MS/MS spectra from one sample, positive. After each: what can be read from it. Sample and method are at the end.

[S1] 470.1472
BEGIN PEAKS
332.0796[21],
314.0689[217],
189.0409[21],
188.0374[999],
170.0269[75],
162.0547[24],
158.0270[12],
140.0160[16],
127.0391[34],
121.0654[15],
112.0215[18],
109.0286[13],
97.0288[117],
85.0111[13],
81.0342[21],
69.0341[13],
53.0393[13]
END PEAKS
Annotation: Formula candidates: C21H28NO9S+ (score 0.37, explains 83%). Low-mass fragments fit 97.0288 C5H5O2+. Collision energy 27.5.

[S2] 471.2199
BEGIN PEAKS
471.2192[999] <C21H36NaO10+ precursor>,
291.2675[55],
165.0909[24] <C10H13O2+>,
137.0594[16] <C8H9O2+>,
135.1168[15] <C10H15+>,
133.1013[13] <C10H13+>,
123.1169[22] <C9H15+>,
121.1012[23] <C9H13+>,
119.0856[16] <C9H11+>,
109.1014[33] <C8H13+>,
107.0859[30] <C8H11+>,
105.0704[18] <C8H9+>,
95.0859[46] <C7H11+>,
93.0703[25] <C7H9+>,
85.0288[22] <C4H5O2+>,
83.0498[25] <C5H7O+>,
81.0704[57] <C6H9+>,
79.0548[13] <C6H7+>,
69.0706[35] <C5H9+>,
69.0341[14] <C4H5O+>,
67.0549[27] <C5H7+>,
55.0550[25] <C4H7+>
END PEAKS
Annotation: Tentative composition C21H36NaO10+. (p = 0.59). Collision energy 27.5.

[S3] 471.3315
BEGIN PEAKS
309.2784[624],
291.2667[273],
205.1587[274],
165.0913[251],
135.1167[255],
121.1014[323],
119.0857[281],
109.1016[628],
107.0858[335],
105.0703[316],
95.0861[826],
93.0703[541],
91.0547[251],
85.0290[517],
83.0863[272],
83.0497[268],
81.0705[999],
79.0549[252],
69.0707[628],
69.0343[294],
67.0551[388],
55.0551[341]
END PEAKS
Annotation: Losses from the precursor: C6H10O5 to 309.2784. Low-mass fragments fit 165.0913 C10H13O2+, 135.1167 C10H15+, 121.1014 C9H13+, 119.0857 C9H11+, 109.1016 C8H13+, 107.0858 C8H11+, 105.0703 C8H9+, 95.0861 C7H11+, 93.0703 C7H9+, 91.0547 C7H7+, 85.0290 C4H5O2+, 83.0497 C5H7O+. Commonly read as 91.0547 (benzyl or tropylium), though other structures fit. Collision energy 27.5.

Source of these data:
Study organism: Cinnamomum camphora
Acquired on: Q Exactive
Title: Reference metabolome of Cinnamomum camphora, several tissues, redundant spectra removed
